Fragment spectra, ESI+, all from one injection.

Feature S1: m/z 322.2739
strong (>30%): 69.0697 [C5H9+] 101.0596 [C5H9O2+] 118.0862 [C5H12NO2+] 130.0863 [C6H12NO2+ loss of C14H24] 184.1334 [C10H18NO2+ loss of C10H18] 186.1490 [C10H20NO2+ loss of C10H16] 252.1961 [C15H26NO2+ loss of C5H10] 254.2117 [C15H28NO2+ loss of C5H8]
medium (5-30%): 116.0706 [C5H10NO2+] 166.1592 [C11H20N+ loss of C9H16O2] 185.1368 198.1490 [C11H20NO2+ loss of C9H16] 255.2149 322.2739 [precursor]
Result: C20H36NO2+; most likely C20H35NO2 as [M+H]+. No structure assigned. Eluted at 10.0 min.

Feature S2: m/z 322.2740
strong (>30%): 69.0697 [C5H9+] 101.0595 [C5H9O2+] 118.0861 [C5H12NO2+] 130.0862 [C6H12NO2+ loss of C14H24] 184.1332 [C10H18NO2+ loss of C10H18] 186.1488 [C10H20NO2+ loss of C10H16] 252.1958 [C15H26NO2+ loss of C5H10] 254.2115 [C15H28NO2+ loss of C5H8]
medium (5-30%): 98.0599 [C5H8NO+] 116.0705 [C5H10NO2+] 166.1590 [C11H20N+ loss of C9H16O2] 185.1367 198.1488 [C11H20NO2+ loss of C9H16] 322.2738 [precursor]
Result: C20H36NO2+; most likely C20H35NO2 as [M+H]+. No structure assigned. Eluted at 10.2 min.

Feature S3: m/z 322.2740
strong (>30%): 69.0697 [C5H9+] 101.0596 [C5H9O2+] 118.0863 [C5H12NO2+] 130.0863 [C6H12NO2+ loss of C14H24] 184.1334 [C10H18NO2+ loss of C10H18] 186.1490 [C10H20NO2+ loss of C10H16] 252.1961 [C15H26NO2+ loss of C5H10] 254.2118 [C15H28NO2+ loss of C5H8]
medium (5-30%): 98.0600 [C5H8NO+] 116.0706 [C5H10NO2+] 166.1592 [C11H20N+ loss of C9H16O2] 185.1370 198.1491 [C11H20NO2+ loss of C9H16] 322.2743 [precursor]
Result: C20H36NO2+; most likely C20H35NO2 as [M+H]+. No structure assigned. Eluted at 10.6 min.

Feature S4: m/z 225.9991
strong (>30%): 179.9939 [C8H6NS2+ loss of CH2O2] 207.9888 [C9H6NOS2+ loss of H2O]
medium (5-30%): 198.0045 [C8H8NOS2+ loss of CO] 225.9995 [precursor]
weak (<5%): 180.9971 208.9921
Result: [M+H]+ of C9H7NO2S2, probably 2-(1,3-benzothiazol-2-ylsulfanyl)acetic acid, O=C(O)CSc1nc2ccccc2s1. Likely class: Benzothiazoles. Eluted at 10.7 min.
Ranked candidates for C9H7NO2S2 [M+H]+: 2-(1,3-benzothiazol-2-ylsulfanyl)acetic acid, O=C(O)CSc1nc2ccccc2s1: 0.79; none of these: 0.21

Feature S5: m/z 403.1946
strong (>30%): 403.1934 [precursor]
medium (5-30%): 331.2094 [C15H32NaO6+ loss of C2O3]
weak (<5%): 329.1087 343.1699 370.2730
Result: Tentative composition C17H32NaO9+. Another ion of the same compound would help confirm this. Eluted at 10.7 min.

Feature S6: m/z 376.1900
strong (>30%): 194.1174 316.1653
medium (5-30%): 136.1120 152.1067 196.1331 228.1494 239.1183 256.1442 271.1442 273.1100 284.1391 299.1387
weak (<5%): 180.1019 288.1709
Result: By mass alone: 152.1067 C9H14NO+, 136.1120 C9H14N+. Eluted at 10.2 min.

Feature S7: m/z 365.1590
strong (>30%): 193.0130 [C9H5O5+ loss of C10H20O2]
medium (5-30%): 69.0696 [C5H9+] 211.0237 [C9H7O6+ loss of C10H18O] 279.0861 [C14H15O6+ loss of C5H10O] 365.1589 [precursor]
weak (<5%): 87.0802 203.0700 [C12H11O3+ loss of C7H14O4] 243.0653
Result: Tentative composition C19H25O7+. Eluted at 10.9 min.

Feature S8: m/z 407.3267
strong (>30%): 186.1125 [C9H16NO3+] 203.1391 [C9H19N2O3+] 269.1861 [C14H25N2O3+ loss of C10H18]
medium (5-30%): 69.0697 [C5H9+] 72.0806 [C4H10N+] 84.0806 [C5H10N+] 154.0863 [C8H12NO2+] 171.1130 [C8H15N2O2+] 215.1392 [C10H19N2O3+ loss of C14H24] 271.2017 [C14H27N2O3+ loss of C10H16] 337.2485 [C19H33N2O3+ loss of C5H10] 339.2643 [C19H35N2O3+ loss of C5H8]
weak (<5%): 70.0650 [C4H8N+] 115.0388 [C5H7O3+]
Result: Tentative composition C24H43N2O3+. Eluted at 9.8 min.

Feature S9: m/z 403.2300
strong (>30%): 331.2091 [C15H32NaO6+ loss of C3H4O2] 403.2306 [precursor]
medium (5-30%): 332.2125
Result: C18H36NaO8+; most likely C18H36O8 as [M+Na]+. No structure assigned. Eluted at 10.2 min.
Ranked candidates for C18H36O8 [M+Na]+: CC(O)COC(C)COC(C)COC(C)COC(C)COCCC(=O)O: 0.30; CCC(C)COCCOCCOCCOCCOCCOCCC(=O)O: 0.12; CC(O)COC(C)COC(C)COC(C)COC(C)COC(C)C(=O)O (in silico): 0.03; none of these: 0.55

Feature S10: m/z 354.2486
strong (>30%): 73.0646 [C4H9O+] 131.0702 [C6H11O3+] 145.0860 [C7H13O3+] 354.2481 [precursor]
medium (5-30%): 87.0441 [C4H7O2+] 101.0604 [C5H9O2+] 194.1030 [C7H16NO5+ loss of C9H20O2] 202.0880 222.0785 248.0941 262.1093 294.1366 322.1286 326.1080
Result: Tentative composition C16H36NO7+. Another ion of the same compound would help confirm this. Eluted at 10.7 min.

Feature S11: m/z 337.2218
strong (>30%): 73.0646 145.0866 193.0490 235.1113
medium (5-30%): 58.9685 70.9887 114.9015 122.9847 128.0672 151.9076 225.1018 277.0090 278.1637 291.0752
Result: Composition C16H33O7+; not identified further. A better scan would help confirm this. Eluted at 10.8 min.

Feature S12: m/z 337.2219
strong (>30%): 73.0647 [C4H9O+] 87.0440 [C4H7O2+] 145.0853 [C7H13O3+ loss of C9H20O4] 193.0499
medium (5-30%): 58.0451 60.9707 63.9786 78.0899 81.0694 [C6H9+] 215.8597 221.1337 225.0898
Result: Composition C16H33O7+; not identified further. A better scan would help confirm this. Eluted at 10.8 min.

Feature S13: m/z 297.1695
strong (>30%): 122.0712 191.1065 [C12H15O2+ loss of C4H10O3] 201.1279 [C14H17O+ loss of C2H8O4] 209.1160 219.1378 [C14H19O2+ loss of C2H6O3] 255.0771 255.1146
medium (5-30%): 115.0752 [C6H11O2+ loss of C10H14O3] 135.0806 [C9H11O+ loss of C7H14O4] 145.1013 [C11H13+ loss of C5H12O5] 149.0959 [C10H13O+ loss of C6H12O4] 237.1307 247.1331 [C15H19O3+ loss of CH6O2] 269.0922
Result: Tentative composition C16H25O5+. Eluted at 11.0 min.

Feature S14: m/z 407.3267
strong (>30%): 186.1127 [C9H16NO3+] 203.1392 [C9H19N2O3+] 269.1862 [C14H25N2O3+ loss of C10H18]
medium (5-30%): 69.0697 [C5H9+] 70.0650 [C4H8N+] 72.0807 [C4H10N+] 84.0807 [C5H10N+] 154.0864 [C8H12NO2+] 171.1129 [C8H15N2O2+] 204.1427 215.1391 [C10H19N2O3+ loss of C14H24] 271.2019 [C14H27N2O3+ loss of C10H16] 337.2490 [C19H33N2O3+ loss of C5H10] 339.2646 [C19H35N2O3+ loss of C5H8]
Result: Tentative composition C24H43N2O3+. Eluted at 10.0 min.

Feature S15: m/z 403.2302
strong (>30%): 331.2090 [C15H32NaO6+ loss of C3H4O2] 403.2315 [precursor]
weak (<5%): 330.1962
Result: Tentative composition C18H36NaO8+. Eluted at 10.4 min.

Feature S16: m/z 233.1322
strong (>30%): 233.1329 [precursor]
medium (5-30%): 91.0541 [C7H7+ loss of C11H10] 105.0697 [C8H9+ loss of C10H8] 151.0325 191.0856 [C15H11+ loss of C3H6] 205.1015 [C16H13+ loss of C2H4] 218.1090 [C17H14+•]
weak (<5%): 117.0698 [C9H9+ loss of C9H8] 145.1012 [C11H13+ loss of C7H4] 149.0431 155.0854 [C12H11+ loss of C6H6] 159.1168 173.0964 173.1325
Result: Tentative composition C18H17+. Eluted at 10.3 min.

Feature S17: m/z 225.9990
strong (>30%): 179.9938 [C8H6NS2+ loss of CH2O2] 207.9887 [C9H6NOS2+ loss of H2O]
medium (5-30%): 198.0044 [C8H8NOS2+ loss of CO] 225.9994 [precursor]
weak (<5%): 166.1228
Result: [M+H]+ of C9H7NO2S2, probably 2-(1,3-benzothiazol-2-ylsulfanyl)acetic acid, O=C(O)CSc1nc2ccccc2s1. Likely class: Benzothiazoles. Eluted at 10.5 min.
Ranked candidates for C9H7NO2S2 [M+H]+: 2-(1,3-benzothiazol-2-ylsulfanyl)acetic acid, O=C(O)CSc1nc2ccccc2s1: 0.79; none of these: 0.21

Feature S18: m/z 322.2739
strong (>30%): 69.0697 [C5H9+] 101.0596 [C5H9O2+] 118.0862 [C5H12NO2+] 130.0863 [C6H12NO2+ loss of C14H24] 184.1334 [C10H18NO2+ loss of C10H18] 186.1490 [C10H20NO2+ loss of C10H16] 252.1961 [C15H26NO2+ loss of C5H10] 254.2117 [C15H28NO2+ loss of C5H8]
medium (5-30%): 98.0599 [C5H8NO+] 116.0706 [C5H10NO2+] 166.1592 [C11H20N+ loss of C9H16O2] 198.1491 [C11H20NO2+ loss of C9H16] 255.2150 322.2743 [precursor]
Result: C20H36NO2+; most likely C20H35NO2 as [M+H]+. No structure assigned. Eluted at 10.5 min.

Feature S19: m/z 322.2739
strong (>30%): 69.0698 [C5H9+] 101.0596 [C5H9O2+] 118.0863 [C5H12NO2+] 130.0863 [C6H12NO2+ loss of C14H24] 184.1334 [C10H18NO2+ loss of C10H18] 186.1490 [C10H20NO2+ loss of C10H16] 252.1961 [C15H26NO2+ loss of C5H10] 254.2118 [C15H28NO2+ loss of C5H8]
medium (5-30%): 98.0600 [C5H8NO+] 116.0706 [C5H10NO2+] 166.1592 [C11H20N+ loss of C9H16O2] 198.1492 [C11H20NO2+ loss of C9H16] 255.2151 322.2742 [precursor]
Result: C20H36NO2+; most likely C20H35NO2 as [M+H]+. No structure assigned. Eluted at 10.3 min.

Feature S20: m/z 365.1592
strong (>30%): 193.0131 [C9H5O5+ loss of C10H20O2]
medium (5-30%): 69.0697 [C5H9+] 279.0865 [C14H15O6+ loss of C5H10O] 365.1590 [precursor]
weak (<5%): 87.0802 [C5H11O+] 203.0705 [C12H11O3+ loss of C7H14O4] 211.0238 [C9H7O6+ loss of C10H18O] 243.0645
Result: Tentative composition C19H25O7+. Eluted at 10.9 min.

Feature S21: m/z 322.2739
strong (>30%): 69.0697 [C5H9+] 101.0595 [C5H9O2+] 118.0862 [C5H12NO2+] 130.0863 [C6H12NO2+ loss of C14H24] 184.1333 [C10H18NO2+ loss of C10H18] 186.1489 [C10H20NO2+ loss of C10H16] 252.1960 [C15H26NO2+ loss of C5H10] 254.2116 [C15H28NO2+ loss of C5H8]
medium (5-30%): 98.0599 [C5H8NO+] 116.0705 [C5H10NO2+] 166.1591 [C11H20N+ loss of C9H16O2] 198.1489 [C11H20NO2+ loss of C9H16] 255.2151 322.2744 [precursor]
Result: C20H36NO2+; most likely C20H35NO2 as [M+H]+. No structure assigned. Eluted at 10.3 min.

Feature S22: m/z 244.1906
strong (>30%): 56.0493 [C3H6N+ loss of C10H20O3] 59.0490 [C3H7O+ loss of C10H19NO2] 128.1069 [C7H14NO+ loss of C6H12O2] 140.1071 [C8H14NO+ loss of C5H12O2] 146.1176 [C7H16NO2+ loss of C6H10O] 244.1897 [precursor]
medium (5-30%): 83.0489 [C5H7O+ loss of C8H19NO2] 88.0753 [C4H10NO+ loss of C9H16O2] 98.0599 [C5H8NO+ loss of C8H18O2] 116.0704 [C5H10NO2+ loss of C8H16O] 143.0858 171.0805 199.0747 217.0865
Result: [M+H]+ of C13H25NO3; best candidate, uncertain: CC(C)(O)CON1C(C)(C)CC(=O)CC1(C)C. Eluted at 9.9 min.
Ranked candidates for C13H25NO3 [M+H]+: CC(C)(O)CON1C(C)(C)CC(=O)CC1(C)C: 0.62; CC(C)(O)CON1CCC(=O)C(C)(C)C1(C)C: 0.07; none of these: 0.31

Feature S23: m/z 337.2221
strong (>30%): 73.0646 [C4H9O+] 145.0860 [C7H13O3+ loss of C9H20O4]
medium (5-30%): 59.0490 [C3H7O+] 87.0439 [C4H7O2+] 309.9719
weak (<5%): 85.0644 [C5H9O+] 259.1325
Result: Tentative composition C16H33O7+. Eluted at 10.6 min.

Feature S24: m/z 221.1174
strong (>30%): 161.0598 [C10H9O2+ loss of C3H8O] 161.0961 [C11H13O+ loss of C2H4O2] 215.0492 221.1153 [precursor]
medium (5-30%): 147.0807 [C10H11O+ loss of C3H6O2] 179.0693 [C10H11O3+ loss of C3H6] 187.0541 191.0489 193.1003 197.0387 201.0336 203.1063 [C13H15O2+ loss of H2O] 206.1093 211.0543
Result: Tentative composition C13H17O3+. Eluted at 11.1 min.

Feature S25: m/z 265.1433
strong (>30%): 122.0712 123.0789 163.0754 [C10H11O2+ loss of C5H10O2] 174.1486 177.0910 [C11H13O2+ loss of C4H8O2] 181.0861 [C10H13O3+ loss of C5H8O] 191.1063 [C12H15O2+ loss of C3H6O2] 205.1223 [C13H17O2+ loss of C2H4O2] 219.1373 [C14H19O2+ loss of CH2O2] 220.0900 247.1318 [C15H19O3+ loss of H2O] 249.9939 265.1427 [precursor]
medium (5-30%): 149.0231 [C8H5O3+ loss of C7H16O]
Result: C15H21O4+; most likely C15H20O4 as [M+H]+. No structure assigned. Eluted at 11.0 min.

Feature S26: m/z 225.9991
strong (>30%): 179.9939 [C8H6NS2+ loss of CH2O2] 207.9888 [C9H6NOS2+ loss of H2O]
medium (5-30%): 198.0045 [C8H8NOS2+ loss of CO] 225.9995 [precursor]
weak (<5%): 180.9972 208.9915
Result: [M+H]+ of C9H7NO2S2, probably 2-(1,3-benzothiazol-2-ylsulfanyl)acetic acid, O=C(O)CSc1nc2ccccc2s1. Eluted at 10.7 min.
Ranked candidates for C9H7NO2S2 [M+H]+: 2-(1,3-benzothiazol-2-ylsulfanyl)acetic acid, O=C(O)CSc1nc2ccccc2s1: 0.79; none of these: 0.21

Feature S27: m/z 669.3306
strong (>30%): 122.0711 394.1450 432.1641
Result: C28H54NaO16+; most likely C28H54O16 as [M+Na]+. No structure assigned. Another ion of the same compound would help confirm this. Eluted at 9.8 min.

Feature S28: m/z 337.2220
strong (>30%): 73.0646 [C4H9O+] 145.0858 [C7H13O3+ loss of C9H20O4] 193.0494
medium (5-30%): 85.0646 [C5H9O+] 87.0439 [C4H7O2+] 145.1016 [C11H13+ loss of C5H20O7] 149.0228 171.1167 [C13H15+ loss of C3H18O7] 189.0914 217.1230 249.0917
weak (<5%): 159.1165 [C12H15+ loss of C4H18O7] 203.1422 [C14H19O+ loss of C2H14O6] 319.2458
Result: Tentative composition C16H33O7+. A better scan would help confirm this. Eluted at 10.9 min.

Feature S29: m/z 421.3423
strong (>30%): 200.1283 [C10H18NO3+] 217.1548 [C10H21N2O3+]
medium (5-30%): 69.0697 [C5H9+] 154.1228 [C9H16NO+] 171.1493 [C9H19N2O+] 172.1333 [C9H18NO2+] 189.1598 [C9H21N2O2+] 218.1582 229.1548 [C11H21N2O3+ loss of C14H24] 237.1964 [C14H25N2O+ loss of C11H20O2] 283.2017 [C15H27N2O3+ loss of C10H18] 285.2175 [C15H29N2O3+ loss of C10H16] 351.2643 [C20H35N2O3+ loss of C5H10] 353.2801 [C20H37N2O3+ loss of C5H8]
Result: Tentative composition C25H45N2O3+. Eluted at 10.1 min.

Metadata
Source given for the study: environmental samples
Acquired on: Q Exactive
Preparation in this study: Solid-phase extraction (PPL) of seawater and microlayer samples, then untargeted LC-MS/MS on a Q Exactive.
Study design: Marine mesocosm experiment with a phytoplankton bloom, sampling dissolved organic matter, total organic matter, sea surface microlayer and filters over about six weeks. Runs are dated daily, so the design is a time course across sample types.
Setting: seaspray mesocosm
Material: total organic matter
Extract: solid-phase extraction (PPL)
Study: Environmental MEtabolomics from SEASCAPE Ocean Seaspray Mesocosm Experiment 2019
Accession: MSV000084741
